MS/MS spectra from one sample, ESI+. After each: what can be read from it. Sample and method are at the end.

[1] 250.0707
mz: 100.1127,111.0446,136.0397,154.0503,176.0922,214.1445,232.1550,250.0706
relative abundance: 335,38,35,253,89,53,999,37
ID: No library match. Formula: undetermined. Fragments with one fitting formula: 154.0503 C7H8NO3+. RT 5.7 min.

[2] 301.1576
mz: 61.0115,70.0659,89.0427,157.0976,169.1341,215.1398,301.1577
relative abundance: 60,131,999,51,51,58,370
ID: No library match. Formula candidates: C14H25N2O3S+ 0.57. The first would be C14H24N2O3S as [M+H]+. If C14H25N2O3S+: main product ions: 215.1398 C10H19N2O3+, 169.1341 C9H17N2O+, 157.0976 C7H13N2O2+, 89.0427 C4H9S+, 70.0659 C4H8N+, 61.0115 C2H5S+. RT 5.6 min.

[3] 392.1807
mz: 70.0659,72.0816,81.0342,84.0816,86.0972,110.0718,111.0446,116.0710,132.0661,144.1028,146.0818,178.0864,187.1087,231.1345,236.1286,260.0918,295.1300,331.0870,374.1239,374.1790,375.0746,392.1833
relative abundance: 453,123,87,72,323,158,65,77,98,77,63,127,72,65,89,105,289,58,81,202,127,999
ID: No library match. Formula: undetermined. Fragments with one fitting formula: 144.1028 C7H14NO2+, 132.0661 C5H10NO3+, 116.0710 C5H10NO2+, 110.0718 C5H8N3+, 86.0972 C5H12N+, 81.0342 C5H5O+, 72.0816 C4H10N+, 70.0659 C4H8N+. RT 5.8 min.

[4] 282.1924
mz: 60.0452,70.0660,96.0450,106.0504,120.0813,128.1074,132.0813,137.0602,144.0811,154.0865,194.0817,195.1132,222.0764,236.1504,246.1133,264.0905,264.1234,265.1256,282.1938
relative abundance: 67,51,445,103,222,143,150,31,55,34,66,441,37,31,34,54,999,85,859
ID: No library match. Formula: undetermined. Fragments with one fitting formula: 144.0811 C10H10N+, 106.0504 C3H8NO3+, 70.0660 C4H8N+. RT 5.7 min.

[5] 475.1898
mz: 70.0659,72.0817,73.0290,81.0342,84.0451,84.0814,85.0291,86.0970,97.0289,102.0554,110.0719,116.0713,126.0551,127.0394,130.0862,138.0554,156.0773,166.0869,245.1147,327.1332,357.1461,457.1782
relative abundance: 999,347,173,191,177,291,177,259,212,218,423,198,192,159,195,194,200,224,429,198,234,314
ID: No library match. Formula: undetermined. Fragments with one fitting formula: 156.0773 C6H10N3O2+, 116.0713 C5H10NO2+, 110.0719 C5H8N3+, 102.0554 C4H8NO2+, 97.0289 C5H5O2+, 86.0970 C5H12N+, 84.0814 C5H10N+, 70.0659 C4H8N+. RT 5.7 min.

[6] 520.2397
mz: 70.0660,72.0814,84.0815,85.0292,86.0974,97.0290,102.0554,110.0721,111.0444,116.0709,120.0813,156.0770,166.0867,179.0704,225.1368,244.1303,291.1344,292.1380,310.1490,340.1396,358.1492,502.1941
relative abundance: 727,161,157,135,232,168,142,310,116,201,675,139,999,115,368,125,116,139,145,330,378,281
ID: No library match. Formula: undetermined. Fragments with one fitting formula: 156.0770 C6H10N3O2+, 120.0813 C8H10N+, 116.0709 C5H10NO2+, 110.0721 C5H8N3+, 102.0554 C4H8NO2+, 97.0290 C5H5O2+, 84.0815 C5H10N+, 72.0814 C4H10N+. RT 5.6 min.

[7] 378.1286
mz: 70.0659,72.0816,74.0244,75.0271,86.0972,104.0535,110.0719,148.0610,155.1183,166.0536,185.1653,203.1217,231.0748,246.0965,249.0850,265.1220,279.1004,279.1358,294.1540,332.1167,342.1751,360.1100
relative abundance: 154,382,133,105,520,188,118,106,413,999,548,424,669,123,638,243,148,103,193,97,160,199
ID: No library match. Formula: undetermined. Fragments with one fitting formula: 155.1183 C8H15N2O+, 148.0610 C5H10NO4+, 110.0719 C5H8N3+, 86.0972 C5H12N+, 74.0244 C2H4NO2+, 72.0816 C4H10N+, 70.0659 C4H8N+. RT 5.7 min.

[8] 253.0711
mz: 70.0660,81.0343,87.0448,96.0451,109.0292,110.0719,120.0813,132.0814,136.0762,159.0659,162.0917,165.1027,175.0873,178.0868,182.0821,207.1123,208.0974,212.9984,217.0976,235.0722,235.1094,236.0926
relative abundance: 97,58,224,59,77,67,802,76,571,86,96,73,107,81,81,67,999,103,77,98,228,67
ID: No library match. Formula: undetermined. Fragments with one fitting formula: 159.0659 C7H11O4+, 132.0814 C9H10N+, 110.0719 C5H8N3+, 109.0292 C6H5O2+, 96.0451 C5H6NO+, 87.0448 C4H7O2+, 81.0343 C5H5O+. RT 5.8 min.

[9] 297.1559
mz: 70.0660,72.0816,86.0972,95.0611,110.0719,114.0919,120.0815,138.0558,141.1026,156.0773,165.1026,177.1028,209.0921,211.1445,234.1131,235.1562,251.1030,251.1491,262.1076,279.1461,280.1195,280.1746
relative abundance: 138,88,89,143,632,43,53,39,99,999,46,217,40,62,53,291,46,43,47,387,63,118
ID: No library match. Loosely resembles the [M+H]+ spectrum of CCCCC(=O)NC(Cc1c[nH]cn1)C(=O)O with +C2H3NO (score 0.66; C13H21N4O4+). Formula candidates: C13H21N4O4+ 0.80. The first would be C13H20N4O4 as [M+H]+. If C13H21N4O4+: fragment formulas: 156.0773 C6H10N3O2+, 110.0719 C5H8N3+. Losses from the precursor: H2O to 279.1461. RT 5.8 min.

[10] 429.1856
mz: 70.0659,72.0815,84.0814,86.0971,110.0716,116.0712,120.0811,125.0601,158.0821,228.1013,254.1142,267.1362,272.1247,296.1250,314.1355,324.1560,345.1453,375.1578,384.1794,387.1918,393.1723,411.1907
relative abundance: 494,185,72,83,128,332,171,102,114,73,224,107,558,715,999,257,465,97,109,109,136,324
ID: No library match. Formula: undetermined. Fragments with one fitting formula: 158.0821 C7H12NO3+, 125.0601 C7H9O2+, 120.0811 C8H10N+, 116.0712 C5H10NO2+, 110.0716 C5H8N3+, 86.0971 C5H12N+, 72.0815 C4H10N+, 70.0659 C4H8N+. RT 5.6 min.

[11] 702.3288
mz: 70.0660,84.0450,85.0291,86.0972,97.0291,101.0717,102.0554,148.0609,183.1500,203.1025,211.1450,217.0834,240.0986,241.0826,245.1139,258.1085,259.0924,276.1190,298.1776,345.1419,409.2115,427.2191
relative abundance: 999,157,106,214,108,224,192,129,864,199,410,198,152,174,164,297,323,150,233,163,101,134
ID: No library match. Formula candidates: C36H47F3N5O4S+ 0.42. Fragments with one fitting formula: 148.0609 C5H10NO4+, 102.0554 C4H8NO2+, 101.0717 C4H9N2O+, 97.0291 C5H5O2+, 86.0972 C5H12N+, 85.0291 C4H5O2+, 84.0450 C4H6NO+, 70.0660 C4H8N+. RT 5.8 min.

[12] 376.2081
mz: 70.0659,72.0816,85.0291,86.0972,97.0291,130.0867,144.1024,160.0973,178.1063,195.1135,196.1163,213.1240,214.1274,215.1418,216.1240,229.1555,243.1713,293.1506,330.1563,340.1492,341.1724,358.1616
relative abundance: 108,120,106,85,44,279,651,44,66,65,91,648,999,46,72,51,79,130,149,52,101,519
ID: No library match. Formula: undetermined. Losses from the precursor: H2O + NH3 to 341.1724. Fragments with one fitting formula: 144.1024 C7H14NO2+, 130.0867 C6H12NO2+, 86.0972 C5H12N+, 85.0291 C4H5O2+, 72.0816 C4H10N+, 70.0659 C4H8N+. RT 5.8 min.

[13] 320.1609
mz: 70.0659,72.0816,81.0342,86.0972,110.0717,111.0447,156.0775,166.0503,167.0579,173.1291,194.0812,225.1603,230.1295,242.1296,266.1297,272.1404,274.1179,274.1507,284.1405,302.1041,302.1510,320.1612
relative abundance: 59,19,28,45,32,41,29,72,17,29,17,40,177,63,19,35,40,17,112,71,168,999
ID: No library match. Formula candidates: C16H22N3O4+ 0.62. The first would be C16H21N3O4 as [M+H]+. If C16H22N3O4+: peaks explained: 302.1510 C16H20N3O3+, 284.1405 C16H18N3O2+, 230.1295 C13H16N3O+. Losses from the precursor: H2O to 302.1510, 2 H2O to 284.1405, 3 H2O to 266.1297. RT 5.7 min.

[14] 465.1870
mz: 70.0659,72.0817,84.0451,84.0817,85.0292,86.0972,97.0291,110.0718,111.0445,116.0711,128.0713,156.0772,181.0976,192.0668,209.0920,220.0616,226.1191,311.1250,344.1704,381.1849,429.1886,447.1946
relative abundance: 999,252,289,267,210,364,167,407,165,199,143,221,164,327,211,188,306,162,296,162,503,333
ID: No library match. Formula: undetermined. Fragments with one fitting formula: 156.0772 C6H10N3O2+, 116.0711 C5H10NO2+, 110.0718 C5H8N3+, 97.0291 C5H5O2+, 86.0972 C5H12N+, 85.0292 C4H5O2+, 84.0451 C4H6NO+, 70.0659 C4H8N+. RT 5.7 min.

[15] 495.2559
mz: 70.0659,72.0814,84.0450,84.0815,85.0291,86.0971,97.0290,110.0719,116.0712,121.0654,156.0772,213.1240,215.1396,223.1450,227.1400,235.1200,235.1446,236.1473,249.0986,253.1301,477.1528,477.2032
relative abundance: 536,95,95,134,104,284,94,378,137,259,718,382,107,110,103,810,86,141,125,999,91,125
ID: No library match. Formula candidates: C22H35N6O7+ 0.15. Fragments with one fitting formula: 156.0772 C6H10N3O2+, 121.0654 C8H9O+, 116.0712 C5H10NO2+, 110.0719 C5H8N3+, 86.0971 C5H12N+, 85.0291 C4H5O2+, 84.0815 C5H10N+, 70.0659 C4H8N+. RT 5.7 min.

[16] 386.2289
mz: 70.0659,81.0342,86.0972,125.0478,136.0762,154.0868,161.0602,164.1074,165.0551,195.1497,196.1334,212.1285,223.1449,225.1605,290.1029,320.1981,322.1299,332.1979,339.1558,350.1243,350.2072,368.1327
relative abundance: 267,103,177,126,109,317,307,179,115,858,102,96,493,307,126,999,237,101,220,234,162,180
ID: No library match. Formula: undetermined. Losses from the precursor: 3 H2O to 332.1979. Fragments with one fitting formula: 164.1074 C10H14NO+, 154.0868 C8H12NO2+, 136.0762 C8H10NO+, 86.0972 C5H12N+, 81.0342 C5H5O+, 70.0659 C4H8N+. RT 5.8 min.

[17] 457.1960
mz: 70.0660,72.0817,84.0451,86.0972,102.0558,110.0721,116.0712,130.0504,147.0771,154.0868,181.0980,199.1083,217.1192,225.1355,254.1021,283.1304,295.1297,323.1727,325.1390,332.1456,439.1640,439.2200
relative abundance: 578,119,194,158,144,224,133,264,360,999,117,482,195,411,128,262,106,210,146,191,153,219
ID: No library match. Formula: undetermined. Fragments with one fitting formula: 154.0868 C8H12NO2+, 147.0771 C5H11N2O3+, 130.0504 C5H8NO3+, 116.0712 C5H10NO2+, 110.0721 C5H8N3+, 102.0558 C4H8NO2+, 86.0972 C5H12N+, 84.0451 C4H6NO+. RT 5.7 min.

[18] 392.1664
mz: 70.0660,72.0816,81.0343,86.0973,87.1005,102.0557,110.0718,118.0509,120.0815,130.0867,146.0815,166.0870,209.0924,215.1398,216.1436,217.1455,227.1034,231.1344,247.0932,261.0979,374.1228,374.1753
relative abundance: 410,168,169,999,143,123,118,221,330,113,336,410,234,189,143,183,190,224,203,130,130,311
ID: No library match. Formula: undetermined. Fragments with one fitting formula: 166.0870 C9H12NO2+, 146.0815 C6H12NO3+, 120.0815 C8H10N+, 118.0509 C4H8NO3+, 102.0557 C4H8NO2+, 86.0973 C5H12N+, 81.0343 C5H5O+, 72.0816 C4H10N+. RT 5.6 min.

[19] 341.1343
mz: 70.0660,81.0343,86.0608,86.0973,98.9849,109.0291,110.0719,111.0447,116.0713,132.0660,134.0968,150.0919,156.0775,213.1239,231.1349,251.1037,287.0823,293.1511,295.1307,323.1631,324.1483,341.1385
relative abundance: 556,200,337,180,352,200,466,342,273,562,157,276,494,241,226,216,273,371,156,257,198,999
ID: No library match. Formula: undetermined. Losses from the precursor: CH2O2 to 295.1307. Fragments with one fitting formula: 156.0775 C6H10N3O2+, 150.0919 C9H12NO+, 132.0660 C5H10NO3+, 116.0713 C5H10NO2+, 111.0447 C6H7O2+, 110.0719 C5H8N3+, 86.0608 C4H8NO+, 81.0343 C5H5O+. RT 5.8 min.

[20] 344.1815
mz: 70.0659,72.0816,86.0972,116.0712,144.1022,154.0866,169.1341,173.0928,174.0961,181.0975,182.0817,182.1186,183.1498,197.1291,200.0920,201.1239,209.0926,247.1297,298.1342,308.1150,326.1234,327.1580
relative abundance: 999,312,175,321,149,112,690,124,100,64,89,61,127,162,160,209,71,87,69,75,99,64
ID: Peaks explained: 169.1341 C9H17N2O+, 70.0659 C4H8N+. [M+H]+ of C15H25N3O6; a weak lead is Pro-Val-Glu, CC(C)C(NC(=O)C1CCCN1)C(=O)NC(CCC(=O)O)C(=O)O or something close to it. RT 5.8 min.

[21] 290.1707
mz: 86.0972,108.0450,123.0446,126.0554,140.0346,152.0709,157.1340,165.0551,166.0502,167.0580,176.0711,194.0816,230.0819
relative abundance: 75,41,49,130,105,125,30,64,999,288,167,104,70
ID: Ion formula C12H24N3O5+; adduct and structure open. This scan alone may not settle the call. Much of the strong signal is not assigned to this ion. RT 5.8 min.

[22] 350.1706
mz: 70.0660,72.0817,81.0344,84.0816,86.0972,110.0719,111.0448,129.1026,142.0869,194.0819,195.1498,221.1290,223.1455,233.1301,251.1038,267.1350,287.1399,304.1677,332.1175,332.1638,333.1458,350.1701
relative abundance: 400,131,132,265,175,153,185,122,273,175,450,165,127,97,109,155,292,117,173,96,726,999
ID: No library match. Formula: undetermined. Losses from the precursor: NH3 to 333.1458, CH2O2 to 304.1677, C5H7NO3 to 221.1290. Fragments with one fitting formula: 142.0869 C7H12NO2+, 129.1026 C6H13N2O+, 111.0448 C6H7O2+, 110.0719 C5H8N3+, 86.0972 C5H12N+, 84.0816 C5H10N+. RT 5.8 min.

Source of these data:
Source given for the study: cereal vinegar sediment (food)
Instrument: Q Exactive HF-X
Preparation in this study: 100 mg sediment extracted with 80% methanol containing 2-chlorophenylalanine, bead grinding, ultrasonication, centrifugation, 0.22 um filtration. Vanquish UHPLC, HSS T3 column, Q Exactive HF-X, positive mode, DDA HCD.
Sample metadata: extract: 80% methanol; material: cereal vinegar sediment; method: positive mode, HSS T3, Q Exactive HF-X
Study: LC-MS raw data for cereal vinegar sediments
Tags: cereal vinegar sediment, LC-MS
